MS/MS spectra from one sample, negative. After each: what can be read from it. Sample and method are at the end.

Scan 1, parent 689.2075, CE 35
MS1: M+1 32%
587.1671 (14%) 588.2106 (66%) 589.1733 (100%)(C32H29O11-) 605.4112 (1%) 606.2122 (3%) 607.1155 (6%)
Result: Best ion formula, uncertain: C33H37O16-. A better scan would help confirm this. It comes off at 58.8 min.

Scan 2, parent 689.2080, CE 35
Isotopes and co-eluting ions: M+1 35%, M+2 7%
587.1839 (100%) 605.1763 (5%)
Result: Best ion formula, uncertain: C33H37O16-. A better scan would help confirm this. Much of the strong signal is not assigned to this ion. It comes off at 58.5 min.

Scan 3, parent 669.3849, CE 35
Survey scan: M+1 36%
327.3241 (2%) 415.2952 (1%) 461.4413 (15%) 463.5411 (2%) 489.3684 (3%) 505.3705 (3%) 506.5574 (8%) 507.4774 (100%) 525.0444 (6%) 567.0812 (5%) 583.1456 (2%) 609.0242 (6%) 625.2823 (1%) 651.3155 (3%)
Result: Best ion formula, uncertain: C35H57O12-. A better scan would help confirm this. Much of the strong signal is not assigned to this ion. It comes off at 59.1 min.

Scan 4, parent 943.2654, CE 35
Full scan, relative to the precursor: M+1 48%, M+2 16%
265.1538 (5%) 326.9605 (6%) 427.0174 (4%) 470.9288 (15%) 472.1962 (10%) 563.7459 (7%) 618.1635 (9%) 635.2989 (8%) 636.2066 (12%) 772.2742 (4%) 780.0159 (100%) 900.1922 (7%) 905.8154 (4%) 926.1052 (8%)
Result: Best ion formula, uncertain: C48H47O20-. A better scan would help confirm this. Much of the strong signal is not assigned to this ion. It comes off at 58.5 min.

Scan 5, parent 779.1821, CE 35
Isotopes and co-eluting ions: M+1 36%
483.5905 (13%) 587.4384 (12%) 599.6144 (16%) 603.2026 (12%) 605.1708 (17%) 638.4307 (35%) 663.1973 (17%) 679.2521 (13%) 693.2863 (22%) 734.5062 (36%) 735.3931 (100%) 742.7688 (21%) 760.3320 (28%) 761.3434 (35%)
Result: Best ion formula, uncertain: C38H35O18-. Much of the strong signal is not assigned to this ion. It comes off at 59.3 min.

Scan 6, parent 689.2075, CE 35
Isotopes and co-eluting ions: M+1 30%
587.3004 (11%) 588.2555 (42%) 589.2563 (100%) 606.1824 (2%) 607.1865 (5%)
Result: Best ion formula, uncertain: C33H37O16-. A better scan would help confirm this. Much of the strong signal is not assigned to this ion. It comes off at 58.7 min.

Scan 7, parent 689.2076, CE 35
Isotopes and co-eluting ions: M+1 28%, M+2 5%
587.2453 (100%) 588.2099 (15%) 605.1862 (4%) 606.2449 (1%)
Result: Best ion formula, uncertain: C33H37O16-. A better scan would help confirm this. Much of the strong signal is not assigned to this ion. It comes off at 58.6 min.

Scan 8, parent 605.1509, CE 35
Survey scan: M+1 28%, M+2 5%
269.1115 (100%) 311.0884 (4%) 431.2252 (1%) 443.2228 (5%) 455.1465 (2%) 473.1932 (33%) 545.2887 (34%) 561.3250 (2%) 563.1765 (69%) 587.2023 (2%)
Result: Composition C28H29O15-; not identified further. A better scan would help confirm this. Much of the strong signal is not assigned to this ion. It comes off at 59.1 min.

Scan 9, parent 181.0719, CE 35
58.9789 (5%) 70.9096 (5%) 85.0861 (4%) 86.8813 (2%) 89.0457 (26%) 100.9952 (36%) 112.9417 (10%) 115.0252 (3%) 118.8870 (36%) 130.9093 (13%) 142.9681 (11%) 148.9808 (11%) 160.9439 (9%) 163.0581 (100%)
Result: Ion C6H13O6-, likely [M-H]- of C6H14O6; structure open. It comes off at 58.8 min.

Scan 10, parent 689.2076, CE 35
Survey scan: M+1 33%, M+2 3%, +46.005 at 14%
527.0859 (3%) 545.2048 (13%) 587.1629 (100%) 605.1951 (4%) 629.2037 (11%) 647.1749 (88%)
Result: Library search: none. Formula candidates: C44H31F2N2O2S- (100% of fragment height). It comes off at 59.3 min.

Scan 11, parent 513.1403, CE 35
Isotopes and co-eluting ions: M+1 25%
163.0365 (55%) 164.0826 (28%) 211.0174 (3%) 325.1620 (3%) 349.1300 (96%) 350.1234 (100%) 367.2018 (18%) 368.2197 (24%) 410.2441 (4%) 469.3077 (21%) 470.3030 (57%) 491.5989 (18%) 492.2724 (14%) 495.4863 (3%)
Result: Composition C26H25O11-; not identified further. A better scan would help confirm this. Much of the strong signal is not assigned to this ion. It comes off at 58.9 min.

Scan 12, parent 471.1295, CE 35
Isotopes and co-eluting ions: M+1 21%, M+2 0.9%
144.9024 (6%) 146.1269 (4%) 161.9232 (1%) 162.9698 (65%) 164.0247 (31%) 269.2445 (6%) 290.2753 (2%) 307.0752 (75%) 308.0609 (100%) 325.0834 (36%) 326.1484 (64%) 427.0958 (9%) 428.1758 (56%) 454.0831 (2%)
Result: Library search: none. Formula candidates: C16H29N2O10P2- (69% of fragment height). If right, neutral C16H30N2O10P2, [M-H]-. Under C16H29N2O10P2-: fragments: 308.0609 C14H16NO3P2-, 307.0752 C15H16O5P-, 164.0247 CH12NO4P2-. It comes off at 58.3 min.

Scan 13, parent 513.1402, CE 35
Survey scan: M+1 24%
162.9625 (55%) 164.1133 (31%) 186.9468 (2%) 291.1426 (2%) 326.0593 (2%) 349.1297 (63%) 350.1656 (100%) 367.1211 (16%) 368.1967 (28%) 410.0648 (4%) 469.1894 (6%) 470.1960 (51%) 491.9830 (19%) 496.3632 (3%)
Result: Composition C26H25O11-; not identified further. A better scan would help confirm this. Much of the strong signal is not assigned to this ion. It comes off at 58.9 min.

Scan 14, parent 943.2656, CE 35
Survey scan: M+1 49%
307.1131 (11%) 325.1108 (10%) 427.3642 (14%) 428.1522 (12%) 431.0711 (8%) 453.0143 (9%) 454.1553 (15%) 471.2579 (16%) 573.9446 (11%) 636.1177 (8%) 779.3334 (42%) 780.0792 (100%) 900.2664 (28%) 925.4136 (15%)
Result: Best ion formula, uncertain: C48H47O20-. A better scan would help confirm this. Much of the strong signal is not assigned to this ion. It comes off at 58.5 min.

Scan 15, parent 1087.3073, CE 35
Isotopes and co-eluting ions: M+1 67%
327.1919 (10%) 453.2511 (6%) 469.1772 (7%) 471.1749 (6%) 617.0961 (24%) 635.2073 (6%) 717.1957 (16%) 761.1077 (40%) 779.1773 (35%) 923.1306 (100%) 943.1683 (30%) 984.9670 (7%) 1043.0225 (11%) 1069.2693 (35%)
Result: Best ion formula, uncertain: C54H55O24-. A better scan would help confirm this. Much of the strong signal is not assigned to this ion. It comes off at 59.3 min.

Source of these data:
Listed for the study as a whole: Petroselinum crispum, blank sample
Mass spectrometer: LTQ-FT (Thermo Fisher Scientific)
Sample: organism: Petroselinum crispum; treatment: greenhouse grown, 15N labeled; tissue: shoot; cultivar: Paramount
Data set: LC-MS analysis of parsley
